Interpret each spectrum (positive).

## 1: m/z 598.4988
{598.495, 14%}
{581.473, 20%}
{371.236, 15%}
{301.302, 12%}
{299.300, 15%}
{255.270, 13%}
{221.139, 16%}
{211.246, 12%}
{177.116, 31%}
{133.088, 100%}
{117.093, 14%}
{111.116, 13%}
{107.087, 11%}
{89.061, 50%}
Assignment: Mass differences fit NH3 to 581.473. Low-mass fragments fit 117.093 C6H13O2+, 111.116 C8H15+, 89.061 C4H9O2+. Commonly read as 89.061 (polyethylene glycol unit), though other structures fit. tR 502 s.

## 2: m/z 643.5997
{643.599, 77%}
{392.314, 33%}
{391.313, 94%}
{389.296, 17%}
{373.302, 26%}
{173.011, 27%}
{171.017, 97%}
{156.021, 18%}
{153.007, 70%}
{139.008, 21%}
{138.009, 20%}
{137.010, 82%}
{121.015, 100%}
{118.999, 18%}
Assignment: Unknown. tR 496 s.

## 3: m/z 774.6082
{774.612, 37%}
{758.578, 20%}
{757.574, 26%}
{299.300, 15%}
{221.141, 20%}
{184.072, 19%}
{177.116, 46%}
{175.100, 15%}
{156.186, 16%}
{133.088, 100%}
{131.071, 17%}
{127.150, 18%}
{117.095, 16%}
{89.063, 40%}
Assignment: Not annotated. tR 496 s.

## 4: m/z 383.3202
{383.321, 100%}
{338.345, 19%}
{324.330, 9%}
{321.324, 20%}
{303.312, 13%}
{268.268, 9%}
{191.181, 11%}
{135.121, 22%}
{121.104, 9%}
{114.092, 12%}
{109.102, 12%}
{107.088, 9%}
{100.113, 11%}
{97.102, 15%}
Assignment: Low-mass fragments fit 109.102 C8H13+, 100.113 C6H14N+, 97.102 C7H13+. tR 510 s.

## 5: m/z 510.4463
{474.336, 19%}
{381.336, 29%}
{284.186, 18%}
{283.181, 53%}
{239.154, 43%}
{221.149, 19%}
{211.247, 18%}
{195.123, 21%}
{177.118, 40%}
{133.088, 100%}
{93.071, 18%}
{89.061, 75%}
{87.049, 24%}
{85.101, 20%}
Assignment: Low-mass fragments fit 93.071 C7H9+, 89.061 C4H9O2+, 85.101 C6H13+. Commonly read as 89.061 (polyethylene glycol unit), though other structures fit. tR 505 s.

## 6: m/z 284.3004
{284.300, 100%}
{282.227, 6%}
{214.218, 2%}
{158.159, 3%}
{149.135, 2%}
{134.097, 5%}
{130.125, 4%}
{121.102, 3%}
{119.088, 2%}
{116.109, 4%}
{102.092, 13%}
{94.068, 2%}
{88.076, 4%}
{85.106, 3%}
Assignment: Not annotated. tR 510 s.

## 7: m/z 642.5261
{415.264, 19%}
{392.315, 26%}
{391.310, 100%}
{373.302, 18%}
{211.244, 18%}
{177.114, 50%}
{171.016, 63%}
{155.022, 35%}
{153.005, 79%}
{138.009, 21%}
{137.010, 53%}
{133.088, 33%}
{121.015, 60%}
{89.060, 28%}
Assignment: Low-mass fragments fit 89.060 C4H9O2+. Commonly read as 89.060 (polyethylene glycol unit), though other structures fit. tR 502 s.

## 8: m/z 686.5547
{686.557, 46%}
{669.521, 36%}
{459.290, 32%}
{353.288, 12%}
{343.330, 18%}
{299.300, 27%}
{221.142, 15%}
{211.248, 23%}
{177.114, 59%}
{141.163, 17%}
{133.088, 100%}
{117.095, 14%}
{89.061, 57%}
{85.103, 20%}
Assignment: Low-mass fragments fit 141.163 C10H21+, 89.061 C4H9O2+. Commonly read as 89.061 (polyethylene glycol unit), though other structures fit. tR 499 s.

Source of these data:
MS platform: maXis
Run type: blank
Method: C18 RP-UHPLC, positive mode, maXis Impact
Dataset: Breast Milk metabolomics - Solvent Screen - take 2
